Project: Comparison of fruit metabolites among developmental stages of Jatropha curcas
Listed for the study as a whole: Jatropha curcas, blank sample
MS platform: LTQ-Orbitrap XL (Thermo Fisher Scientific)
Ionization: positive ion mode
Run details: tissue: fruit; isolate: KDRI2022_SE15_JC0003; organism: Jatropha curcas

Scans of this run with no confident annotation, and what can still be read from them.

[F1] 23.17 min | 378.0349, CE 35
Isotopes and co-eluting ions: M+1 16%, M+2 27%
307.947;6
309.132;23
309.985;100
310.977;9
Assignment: Likely inorganic or metal-containing ion. This scan alone may not settle the call.

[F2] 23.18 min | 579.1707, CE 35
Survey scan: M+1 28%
271.131;100 C17H19O3+
272.110;9
432.981;8
Assignment: Ion formula probably C27H31O14+. This scan alone may not settle the call.
Structure candidates, most likely first: Rhoifolin, CC1OC(OC2C(Oc3cc(O)c4c(=O)cc(-c5ccc(O)cc5)oc4c3)OC(CO)C(O)C2O)C(O)C(O)C1O as [M+H]+: 0.21; pelargonidin-3-O-rutinoside, CC1OC(OCC2OC(Oc3cc4c(O)cc(O)cc4[o+]c3-c3ccc(O)cc3)C(O)C(O)C2O)C(O)C(O)C1O as [M]+: 0.04; something else: 0.75

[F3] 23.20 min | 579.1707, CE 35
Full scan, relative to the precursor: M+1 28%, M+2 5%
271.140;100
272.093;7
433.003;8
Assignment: Ion formula probably C27H31O14+. This scan alone may not settle the call.

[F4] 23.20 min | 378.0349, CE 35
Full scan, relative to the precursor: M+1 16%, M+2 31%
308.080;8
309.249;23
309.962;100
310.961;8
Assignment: Likely inorganic or metal-containing ion.

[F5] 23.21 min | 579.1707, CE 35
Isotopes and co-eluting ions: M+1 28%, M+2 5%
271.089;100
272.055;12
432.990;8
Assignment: Ion formula probably C27H31O14+. This scan alone may not settle the call. Some main peaks are unassigned, so the spectrum may be mixed.

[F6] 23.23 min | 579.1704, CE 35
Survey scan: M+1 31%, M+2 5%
271.111;100 C20H15O+
272.085;7
433.021;7
Assignment: Ion formula probably C27H31O14+. This scan alone may not settle the call.
Structure candidates, most likely first: Rhoifolin, CC1OC(OC2C(Oc3cc(O)c4c(=O)cc(-c5ccc(O)cc5)oc4c3)OC(CO)C(O)C2O)C(O)C(O)C1O as [M+H]+: 0.21; pelargonidin-3-O-rutinoside, CC1OC(OCC2OC(Oc3cc4c(O)cc(O)cc4[o+]c3-c3ccc(O)cc3)C(O)C(O)C2O)C(O)C(O)C1O as [M]+: 0.04; something else: 0.75

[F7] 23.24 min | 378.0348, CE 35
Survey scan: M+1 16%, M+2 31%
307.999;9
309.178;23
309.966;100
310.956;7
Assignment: Likely inorganic or metal-containing ion.

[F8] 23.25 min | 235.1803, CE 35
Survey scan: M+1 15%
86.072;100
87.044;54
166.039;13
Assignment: Ion formula probably C14H23N2O+.

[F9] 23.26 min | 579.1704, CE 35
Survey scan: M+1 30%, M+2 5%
271.073;100 C19H11O2+
272.109;10
432.995;9
Assignment: Ion formula probably C27H31O14+. This scan alone may not settle the call.
Structure candidates, most likely first: Rhoifolin, CC1OC(OC2C(Oc3cc(O)c4c(=O)cc(-c5ccc(O)cc5)oc4c3)OC(CO)C(O)C2O)C(O)C(O)C1O as [M+H]+: 0.21; pelargonidin-3-O-rutinoside, CC1OC(OCC2OC(Oc3cc4c(O)cc(O)cc4[o+]c3-c3ccc(O)cc3)C(O)C(O)C2O)C(O)C(O)C1O as [M]+: 0.04; something else: 0.75

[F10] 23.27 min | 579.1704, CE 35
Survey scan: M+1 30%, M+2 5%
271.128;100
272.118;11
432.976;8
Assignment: Ion formula probably C27H31O14+. This scan alone may not settle the call. Some main peaks are unassigned, so the spectrum may be mixed.

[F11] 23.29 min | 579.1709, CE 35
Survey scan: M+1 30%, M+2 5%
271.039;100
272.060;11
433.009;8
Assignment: Ion formula probably C27H31O14+. This scan alone may not settle the call.
Structure candidates, most likely first: Rhoifolin, CC1OC(OC2C(Oc3cc(O)c4c(=O)cc(-c5ccc(O)cc5)oc4c3)OC(CO)C(O)C2O)C(O)C(O)C1O as [M+H]+: 0.21; pelargonidin-3-O-rutinoside, CC1OC(OCC2OC(Oc3cc4c(O)cc(O)cc4[o+]c3-c3ccc(O)cc3)C(O)C(O)C2O)C(O)C(O)C1O as [M]+: 0.04; something else: 0.75

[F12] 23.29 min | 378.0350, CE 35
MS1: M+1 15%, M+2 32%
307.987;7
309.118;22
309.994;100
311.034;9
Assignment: Likely inorganic or metal-containing ion. This scan alone may not settle the call.

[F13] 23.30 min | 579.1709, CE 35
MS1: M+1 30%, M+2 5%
271.097;100 C16H15O4+
272.142;13
432.978;10
Assignment: Ion formula probably C27H31O14+.

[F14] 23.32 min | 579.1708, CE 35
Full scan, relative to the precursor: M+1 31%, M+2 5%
271.114;100 C20H15O+
272.090;9
433.018;8
Assignment: Ion formula probably C27H31O14+. This scan alone may not settle the call.
Structure candidates, most likely first: Rhoifolin, CC1OC(OC2C(Oc3cc(O)c4c(=O)cc(-c5ccc(O)cc5)oc4c3)OC(CO)C(O)C2O)C(O)C(O)C1O as [M+H]+: 0.21; pelargonidin-3-O-rutinoside, CC1OC(OCC2OC(Oc3cc4c(O)cc(O)cc4[o+]c3-c3ccc(O)cc3)C(O)C(O)C2O)C(O)C(O)C1O as [M]+: 0.04; something else: 0.75

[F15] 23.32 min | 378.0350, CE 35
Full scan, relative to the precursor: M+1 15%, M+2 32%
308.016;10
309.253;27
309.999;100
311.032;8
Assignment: Likely inorganic or metal-containing ion. This scan alone may not settle the call.

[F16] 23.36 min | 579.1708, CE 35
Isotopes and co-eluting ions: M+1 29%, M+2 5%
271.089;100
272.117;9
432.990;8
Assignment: Ion formula probably C27H31O14+. This scan alone may not settle the call. Some main peaks are unassigned, so the spectrum may be mixed.

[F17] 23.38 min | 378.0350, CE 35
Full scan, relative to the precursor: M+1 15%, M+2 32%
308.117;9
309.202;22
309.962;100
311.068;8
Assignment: Likely inorganic or metal-containing ion. This scan alone may not settle the call.

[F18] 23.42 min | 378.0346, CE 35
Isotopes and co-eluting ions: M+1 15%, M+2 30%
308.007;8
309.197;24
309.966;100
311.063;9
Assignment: Likely inorganic or metal-containing ion. This scan alone may not settle the call.

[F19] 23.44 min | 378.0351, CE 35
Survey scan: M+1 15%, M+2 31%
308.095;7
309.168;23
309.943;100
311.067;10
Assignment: Likely inorganic or metal-containing ion. This scan alone may not settle the call.
